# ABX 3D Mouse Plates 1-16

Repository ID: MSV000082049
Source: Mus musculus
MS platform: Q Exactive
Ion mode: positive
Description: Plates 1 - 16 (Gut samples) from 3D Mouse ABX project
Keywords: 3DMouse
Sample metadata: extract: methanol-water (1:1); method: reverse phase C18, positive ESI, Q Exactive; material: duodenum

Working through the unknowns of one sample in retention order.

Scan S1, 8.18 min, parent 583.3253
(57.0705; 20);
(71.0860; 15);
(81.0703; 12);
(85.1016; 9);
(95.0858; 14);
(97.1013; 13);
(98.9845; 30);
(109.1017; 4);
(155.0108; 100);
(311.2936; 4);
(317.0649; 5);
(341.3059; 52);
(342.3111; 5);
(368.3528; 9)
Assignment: Likely the lipid LPI 18:0 (C27H53O12P, [M+H-H2O]+).
Annotated peaks: m/z 57.0705 C4H9+; m/z 71.0860 C5H11+; m/z 81.0703 C6H9+; m/z 85.1016 C6H13+; m/z 95.0858 C7H11+; m/z 97.1013 C7H13+; m/z 98.9845 H4O4P+; m/z 109.1017 C8H13+; m/z 155.0108 C3H8O5P+; m/z 317.0649 C9H18O10P+; m/z 341.3059 C21H41O3+

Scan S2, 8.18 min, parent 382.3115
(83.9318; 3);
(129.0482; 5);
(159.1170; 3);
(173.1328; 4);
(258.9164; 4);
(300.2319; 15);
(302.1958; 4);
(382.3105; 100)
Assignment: Small ions: 173.1328 C13H17+, 159.1170 C12H15+. Formula: undetermined. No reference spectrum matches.

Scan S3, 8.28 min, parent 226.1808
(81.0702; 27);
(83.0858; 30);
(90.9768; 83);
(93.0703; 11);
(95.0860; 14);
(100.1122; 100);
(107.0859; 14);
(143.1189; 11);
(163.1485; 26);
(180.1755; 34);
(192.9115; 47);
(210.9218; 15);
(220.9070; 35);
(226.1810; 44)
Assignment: Ion formula probably C13H24NO2+.
Annotated peaks: m/z 81.0702 C6H9+; m/z 83.0858 C6H11+; m/z 93.0703 C7H9+; m/z 95.0860 C7H11+; m/z 100.1122 C6H14N+; m/z 107.0859 C8H11+; m/z 163.1485 C12H19+ loss of CH5NO2; m/z 180.1755 C12H22N+ loss of CH2O2; m/z 226.1810 C13H24NO2+ precursor

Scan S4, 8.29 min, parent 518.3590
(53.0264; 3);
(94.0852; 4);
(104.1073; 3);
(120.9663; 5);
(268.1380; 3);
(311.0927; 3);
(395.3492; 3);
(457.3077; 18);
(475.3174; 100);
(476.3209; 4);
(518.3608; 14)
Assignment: Likely the lipid LPE O-20:0 (C25H54NO6P, [M+Na]+).
Annotated peaks: m/z 457.3077 C23H47NaO5P+ loss of C2H7NO; m/z 475.3174 C23H49NaO6P+ loss of C2H5N; m/z 518.3608 C25H54NNaO6P+ precursor

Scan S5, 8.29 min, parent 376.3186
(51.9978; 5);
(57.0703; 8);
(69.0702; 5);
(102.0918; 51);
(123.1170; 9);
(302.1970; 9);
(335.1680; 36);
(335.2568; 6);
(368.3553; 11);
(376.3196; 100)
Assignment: Small ions: 123.1170 C9H15+, 102.0918 C5H12NO+, 69.0702 C5H9+, 57.0703 C4H9+. Formula: undetermined. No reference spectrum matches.

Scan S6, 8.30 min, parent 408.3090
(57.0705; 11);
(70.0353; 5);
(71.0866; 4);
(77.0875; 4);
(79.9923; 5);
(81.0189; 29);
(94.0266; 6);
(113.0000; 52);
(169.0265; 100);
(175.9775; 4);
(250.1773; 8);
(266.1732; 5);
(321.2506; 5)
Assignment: Small ions: 57.0705 C4H9+. Tentative formulas, best first: C22H43NNaO4+ (score 0.09, explains 73%). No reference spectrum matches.

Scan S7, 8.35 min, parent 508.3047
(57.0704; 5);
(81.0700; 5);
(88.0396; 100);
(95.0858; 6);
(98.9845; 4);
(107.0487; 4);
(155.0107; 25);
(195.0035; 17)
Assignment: Ion formula probably C24H47NO8P+.
Annotated peaks: m/z 57.0704 C4H9+; m/z 81.0700 C6H9+; m/z 88.0396 C3H6NO2+; m/z 95.0858 C7H11+; m/z 98.9845 H4O4P+; m/z 155.0107 C3H8O5P+

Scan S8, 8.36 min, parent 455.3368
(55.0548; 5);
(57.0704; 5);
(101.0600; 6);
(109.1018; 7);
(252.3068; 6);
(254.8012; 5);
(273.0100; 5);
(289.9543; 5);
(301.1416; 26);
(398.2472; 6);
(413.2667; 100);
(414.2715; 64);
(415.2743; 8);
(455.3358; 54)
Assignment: Small ions: 109.1018 C8H13+, 101.0600 C5H9O2+, 57.0704 C4H9+, 55.0548 C4H7+. Formula: undetermined. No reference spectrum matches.
